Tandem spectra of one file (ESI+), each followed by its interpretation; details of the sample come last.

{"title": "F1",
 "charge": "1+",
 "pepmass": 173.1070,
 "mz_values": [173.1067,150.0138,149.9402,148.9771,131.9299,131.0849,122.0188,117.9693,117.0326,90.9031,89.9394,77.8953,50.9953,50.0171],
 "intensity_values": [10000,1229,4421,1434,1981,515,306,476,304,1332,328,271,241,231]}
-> Reads as inorganic or metal-containing ion. This scan alone may not settle the call. tR 6.5 min.

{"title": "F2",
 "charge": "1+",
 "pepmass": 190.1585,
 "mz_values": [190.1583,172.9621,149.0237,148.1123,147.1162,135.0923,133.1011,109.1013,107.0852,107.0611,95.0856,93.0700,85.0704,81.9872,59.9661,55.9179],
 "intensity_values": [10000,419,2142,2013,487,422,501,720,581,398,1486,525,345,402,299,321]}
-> Tentative composition C13H20N+. tR 6.6 min.
Ranked candidates for C13H19N [M+H]+: C=C1CCC(C)C(C)(C)C1C=CC#N: 0.10; C=C(C(C)C)C1CC(C#N)CC=C1C: 0.03; CC1CCCC2(C)CCC(C#N)C=C12: 0.03; not listed: 0.84
Peak formulas, by exact mass: 93.0700 C7H9+ (C6H11N lost); 95.0856 C7H11+ (C6H9N lost); 107.0852 C8H11+ (C5H9N lost); 109.1013 C8H13+ (C5H7N lost); 133.1011 C10H13+ (C3H7N lost); 147.1162 C11H15+ (C2H5N lost); 148.1123 C10H14N+ (C3H6 lost); 190.1583 precursor

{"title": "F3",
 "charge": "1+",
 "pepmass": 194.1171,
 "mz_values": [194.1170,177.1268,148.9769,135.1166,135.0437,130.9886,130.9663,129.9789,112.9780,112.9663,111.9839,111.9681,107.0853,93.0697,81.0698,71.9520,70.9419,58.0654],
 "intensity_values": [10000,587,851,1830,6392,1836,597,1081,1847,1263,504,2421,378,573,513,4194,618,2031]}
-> Likely formula C11H16NO2 ([M]+, ion C11H16NO2+). tR 6.6 min.

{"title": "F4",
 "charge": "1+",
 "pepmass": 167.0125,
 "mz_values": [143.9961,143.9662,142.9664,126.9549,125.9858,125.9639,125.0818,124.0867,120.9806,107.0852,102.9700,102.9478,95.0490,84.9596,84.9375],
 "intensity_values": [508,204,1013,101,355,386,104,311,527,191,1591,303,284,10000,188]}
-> Reads as inorganic or metal-containing ion. tR 6.6 min.

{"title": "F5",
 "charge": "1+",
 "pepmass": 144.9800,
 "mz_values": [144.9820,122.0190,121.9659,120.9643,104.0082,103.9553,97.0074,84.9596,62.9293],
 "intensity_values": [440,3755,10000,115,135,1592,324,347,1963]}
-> Reads as inorganic or metal-containing ion. tR 6.7 min.

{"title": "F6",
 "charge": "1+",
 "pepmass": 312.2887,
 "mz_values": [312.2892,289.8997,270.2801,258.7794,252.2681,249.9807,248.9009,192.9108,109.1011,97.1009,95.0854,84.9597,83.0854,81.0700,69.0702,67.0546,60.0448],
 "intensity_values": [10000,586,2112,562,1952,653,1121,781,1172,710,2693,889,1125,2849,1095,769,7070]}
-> A weak lead: Cer 19:0;O2, C19H39NO3, [M+H-H2O]+. tR 6.7 min.
Peak formulas, by exact mass: 60.0448 C2H6NO+; 67.0546 C5H7+; 69.0702 C5H9+; 81.0700 C6H9+; 83.0854 C6H11+; 95.0854 C7H11+; 97.1009 C7H13+; 109.1011 C8H13+; 252.2681 C17H34N+ (C2H4O2 lost); 312.2892 precursor

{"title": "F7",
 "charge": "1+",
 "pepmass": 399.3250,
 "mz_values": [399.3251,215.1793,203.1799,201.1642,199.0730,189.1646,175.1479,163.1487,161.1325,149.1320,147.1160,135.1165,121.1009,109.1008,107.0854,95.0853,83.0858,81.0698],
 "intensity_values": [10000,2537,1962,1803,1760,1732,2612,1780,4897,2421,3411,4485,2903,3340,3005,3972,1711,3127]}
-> Likely formula C27H46O4 ([M+H-2H2O]+, ion C27H43O2+). tR 6.7 min.
Ranked candidates: 3beta,7beta-Dihydroxy-5beta-cholestan-26-oic acid, CC(CCCC(C)C1CCC2C3C(O)CC4CC(O)CCC4(C)C3CCC12C)C(=O)O as [M+H-2H2O]+: 0.21; 3-hydroxy-5-cholestenoic acid, CC(CCCC(C)C1CCC2C3CC=C4CC(O)CCC4(C)C3CCC12C)C(=O)O as [M+H-H2O]+: 0.20; not listed: 0.59
Peak formulas, by exact mass: 81.0698 C6H9+; 83.0858 C6H11+; 95.0853 C7H11+; 107.0854 C8H11+; 109.1008 C8H13+; 121.1009 C9H13+; 135.1165 C10H15+; 147.1160 C11H15+; 149.1320 C11H17+; 161.1325 C12H17+; 163.1487 C12H19+; 175.1479 C13H19+; 201.1642 C15H21+; 203.1799 C15H23+; 215.1793 C16H23+; 399.3251 precursor

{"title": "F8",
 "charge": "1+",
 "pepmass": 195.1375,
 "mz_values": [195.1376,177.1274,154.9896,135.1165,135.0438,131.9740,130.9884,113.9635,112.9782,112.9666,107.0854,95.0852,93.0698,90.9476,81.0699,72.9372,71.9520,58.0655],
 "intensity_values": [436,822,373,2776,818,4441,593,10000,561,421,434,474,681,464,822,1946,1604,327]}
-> Likely formula C12H18O2 ([M+H]+, ion C12H19O2+). Much of the strong signal is not assigned to this ion. tR 6.7 min.

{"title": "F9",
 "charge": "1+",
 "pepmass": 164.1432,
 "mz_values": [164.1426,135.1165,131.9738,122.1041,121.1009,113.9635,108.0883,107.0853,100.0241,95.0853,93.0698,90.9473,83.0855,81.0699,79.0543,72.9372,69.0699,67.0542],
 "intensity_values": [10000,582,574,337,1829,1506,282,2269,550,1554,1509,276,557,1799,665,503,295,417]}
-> Reads as inorganic or metal-containing ion. This scan alone may not settle the call. tR 6.7 min.

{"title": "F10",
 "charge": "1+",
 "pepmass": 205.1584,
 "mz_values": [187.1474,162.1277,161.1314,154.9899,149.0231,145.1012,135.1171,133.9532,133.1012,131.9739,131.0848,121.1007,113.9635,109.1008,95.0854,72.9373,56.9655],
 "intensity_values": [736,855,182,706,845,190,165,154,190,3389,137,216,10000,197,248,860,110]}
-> Ion formula C14H21O+; adduct and structure open. Much of the strong signal is not assigned to this ion. tR 6.8 min.

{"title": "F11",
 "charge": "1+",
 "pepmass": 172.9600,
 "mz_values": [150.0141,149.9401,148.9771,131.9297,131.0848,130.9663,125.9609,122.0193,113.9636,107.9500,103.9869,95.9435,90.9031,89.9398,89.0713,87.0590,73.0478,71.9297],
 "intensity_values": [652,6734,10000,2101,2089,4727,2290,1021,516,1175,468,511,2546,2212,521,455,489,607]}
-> Reads as inorganic or metal-containing ion. tR 6.8 min.

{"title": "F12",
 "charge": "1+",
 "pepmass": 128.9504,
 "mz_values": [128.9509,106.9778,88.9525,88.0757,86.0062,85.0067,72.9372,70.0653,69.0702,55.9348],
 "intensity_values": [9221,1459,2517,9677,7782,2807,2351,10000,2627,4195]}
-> Probably not a sample metabolite as such: iron adduct ion, FeC2H3NO2+. This scan alone may not settle the call. tR 6.9 min.

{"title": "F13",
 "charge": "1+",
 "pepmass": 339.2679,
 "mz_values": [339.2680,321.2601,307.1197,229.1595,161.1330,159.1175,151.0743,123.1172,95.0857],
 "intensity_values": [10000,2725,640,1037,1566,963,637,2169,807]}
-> Tentative composition C24H35O+. This scan alone may not settle the call. tR 6.9 min.
Ranked candidates for C24H34O [M+H]+: CC12CCC3C(CCC4CC(=C5C=CC=C5)CCC43C)C1CCC2O: 0.10; not listed: 0.90
Peak formulas, by exact mass: 95.0857 C7H11+; 123.1172 C9H15+; 159.1175 C12H15+; 161.1330 C12H17+; 339.2680 precursor

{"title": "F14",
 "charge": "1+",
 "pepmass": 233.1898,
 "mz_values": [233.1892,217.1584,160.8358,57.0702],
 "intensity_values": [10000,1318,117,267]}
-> Tentative composition C16H25O+. tR 6.9 min.
Peak formulas, by exact mass: 57.0702 C4H9+; 217.1584 C15H21O+ (CH4 lost); 233.1892 precursor

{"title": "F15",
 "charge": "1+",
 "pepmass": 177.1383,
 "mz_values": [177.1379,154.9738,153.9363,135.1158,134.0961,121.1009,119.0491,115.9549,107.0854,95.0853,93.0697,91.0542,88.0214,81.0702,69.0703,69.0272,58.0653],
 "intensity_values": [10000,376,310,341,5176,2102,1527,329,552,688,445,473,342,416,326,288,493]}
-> Likely formula C11H16N2 ([M+H]+, ion C11H17N2+). tR 6.9 min.
Ranked candidates for C11H16N2 [M+H]+: 1-(3-Methylphenyl)piperazine, Cc1cccc(N2CCNCC2)c1: 0.10; 1-(4-methylphenyl)piperazine, Cc1ccc(N2CCNCC2)cc1: 0.06; Ortho-Methylphenylpiperazine, Cc1ccccc1N1CCNCC1: 0.04; not listed: 0.80
Peak formulas, by exact mass: 58.0653 C3H8N+; 69.0703 C5H9+; 81.0702 C6H9+ (C5H8N2 lost); 91.0542 C7H7+ (C4H10N2 lost); 93.0697 C7H9+ (C4H8N2 lost); 95.0853 C7H11+ (C4H6N2 lost); 107.0854 C8H11+ (C3H6N2 lost); 121.1009 C9H13+ (C2H4N2 lost); 134.0961 C9H12N+ (C2H5N lost); 135.1158 C10H15+ (CH2N2 lost); 177.1379 precursor

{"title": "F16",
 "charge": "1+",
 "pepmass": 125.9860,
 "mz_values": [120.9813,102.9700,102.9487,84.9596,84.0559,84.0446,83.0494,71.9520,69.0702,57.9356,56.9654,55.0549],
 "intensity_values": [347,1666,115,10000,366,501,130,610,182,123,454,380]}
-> Probably not a sample metabolite as such: calcium adduct ion, CaC3H4NO2+. tR 6.9 min.

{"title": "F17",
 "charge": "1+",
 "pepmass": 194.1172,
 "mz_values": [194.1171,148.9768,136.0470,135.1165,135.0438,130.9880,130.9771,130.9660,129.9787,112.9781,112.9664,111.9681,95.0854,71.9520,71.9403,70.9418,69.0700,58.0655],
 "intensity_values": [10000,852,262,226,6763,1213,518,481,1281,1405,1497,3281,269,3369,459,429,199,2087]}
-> Likely formula C11H16NO2 ([M]+, ion C11H16NO2+). tR 7.0 min.

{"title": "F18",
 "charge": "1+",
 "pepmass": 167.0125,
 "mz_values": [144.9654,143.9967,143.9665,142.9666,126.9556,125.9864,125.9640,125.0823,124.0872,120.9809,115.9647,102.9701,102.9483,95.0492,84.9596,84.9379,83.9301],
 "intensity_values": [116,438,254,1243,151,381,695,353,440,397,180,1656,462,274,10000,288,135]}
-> Reads as inorganic or metal-containing ion. tR 7.0 min.

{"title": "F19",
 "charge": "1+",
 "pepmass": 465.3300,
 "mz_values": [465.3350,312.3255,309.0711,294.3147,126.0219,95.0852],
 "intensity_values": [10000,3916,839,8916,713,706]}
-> By mass alone: 95.0852 C7H11+. Tentative formulas, best first: C26H45N2O5+ (score 0.10, explains 77%). tR 7.0 min.

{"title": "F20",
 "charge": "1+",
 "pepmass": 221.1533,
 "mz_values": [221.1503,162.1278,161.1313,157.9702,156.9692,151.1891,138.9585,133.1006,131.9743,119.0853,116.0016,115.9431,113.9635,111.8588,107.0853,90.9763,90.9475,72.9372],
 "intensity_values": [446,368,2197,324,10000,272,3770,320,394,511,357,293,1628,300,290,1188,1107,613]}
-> Tentative composition C14H21O2+. Much of the strong signal is not assigned to this ion. tR 7.0 min.

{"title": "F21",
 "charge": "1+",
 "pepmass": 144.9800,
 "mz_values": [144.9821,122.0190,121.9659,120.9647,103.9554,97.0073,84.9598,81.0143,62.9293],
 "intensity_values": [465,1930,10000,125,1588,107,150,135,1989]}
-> Reads as inorganic or metal-containing ion. tR 7.0 min.

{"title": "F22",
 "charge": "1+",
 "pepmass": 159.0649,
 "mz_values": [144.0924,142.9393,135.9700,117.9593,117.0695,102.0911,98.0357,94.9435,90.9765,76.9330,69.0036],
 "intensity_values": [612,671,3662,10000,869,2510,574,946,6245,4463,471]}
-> Reads as inorganic or metal-containing ion. This scan alone may not settle the call. tR 7.0 min.

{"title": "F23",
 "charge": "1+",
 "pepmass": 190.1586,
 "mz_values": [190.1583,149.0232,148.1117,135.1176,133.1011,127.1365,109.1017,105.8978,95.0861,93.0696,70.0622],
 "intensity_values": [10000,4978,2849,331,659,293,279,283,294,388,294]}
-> Ion formula C13H20N+; adduct and structure open. This scan alone may not settle the call. tR 7.1 min.

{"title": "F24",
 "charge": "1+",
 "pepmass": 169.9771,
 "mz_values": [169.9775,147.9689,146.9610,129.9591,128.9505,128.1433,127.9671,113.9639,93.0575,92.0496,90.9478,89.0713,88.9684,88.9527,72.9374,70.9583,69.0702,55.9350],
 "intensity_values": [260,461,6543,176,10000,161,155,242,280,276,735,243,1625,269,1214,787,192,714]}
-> Reads as inorganic or metal-containing ion. tR 7.1 min.

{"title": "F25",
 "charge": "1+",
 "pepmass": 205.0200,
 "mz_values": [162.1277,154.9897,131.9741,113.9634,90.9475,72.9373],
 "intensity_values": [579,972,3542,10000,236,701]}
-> Reads as inorganic or metal-containing ion. tR 7.1 min.

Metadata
Source: Rattus
Instrument: Q Exactive
Preparation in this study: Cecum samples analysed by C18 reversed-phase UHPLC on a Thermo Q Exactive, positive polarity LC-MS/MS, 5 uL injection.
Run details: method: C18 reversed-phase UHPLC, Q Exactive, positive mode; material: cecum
Title: SEED - Rat Cecum
MassIVE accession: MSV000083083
